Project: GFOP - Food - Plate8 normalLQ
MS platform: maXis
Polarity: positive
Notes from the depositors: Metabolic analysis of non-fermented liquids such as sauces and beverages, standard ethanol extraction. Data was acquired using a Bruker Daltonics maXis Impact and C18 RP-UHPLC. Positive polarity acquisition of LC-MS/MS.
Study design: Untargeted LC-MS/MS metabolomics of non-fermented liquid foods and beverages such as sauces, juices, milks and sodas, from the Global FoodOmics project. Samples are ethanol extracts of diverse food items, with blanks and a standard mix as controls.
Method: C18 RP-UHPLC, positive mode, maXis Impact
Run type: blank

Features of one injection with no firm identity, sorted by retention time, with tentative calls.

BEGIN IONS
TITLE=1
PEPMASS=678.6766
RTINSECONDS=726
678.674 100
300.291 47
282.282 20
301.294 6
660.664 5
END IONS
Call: Probably Cer 44:1;O2, C44H87NO3, as [M+H]+.
Peak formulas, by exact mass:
  300.291 = C18H38NO2+
  660.664 = C44H86NO2+ (loss of H2O)
  678.674 = C44H88NO3+ precursor

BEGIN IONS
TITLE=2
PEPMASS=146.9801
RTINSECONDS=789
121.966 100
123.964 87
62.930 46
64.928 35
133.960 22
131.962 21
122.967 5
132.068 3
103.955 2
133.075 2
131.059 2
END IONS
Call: Reads as inorganic or metal-containing ion.

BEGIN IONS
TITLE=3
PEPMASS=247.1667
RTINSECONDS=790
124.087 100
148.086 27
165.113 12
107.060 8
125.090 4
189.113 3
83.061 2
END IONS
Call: Tentative composition C12H19N6+.
Peak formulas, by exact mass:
  107.060 = C6H7N2+
  124.087 = C6H10N3+
  148.086 = C8H10N3+ (loss of C4H9N3)
  165.113 = C8H13N4+ (loss of C4H6N2)

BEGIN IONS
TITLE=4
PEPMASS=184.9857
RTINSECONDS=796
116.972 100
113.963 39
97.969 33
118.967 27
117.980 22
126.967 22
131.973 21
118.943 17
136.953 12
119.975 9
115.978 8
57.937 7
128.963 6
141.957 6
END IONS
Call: Reads as inorganic or metal-containing ion.
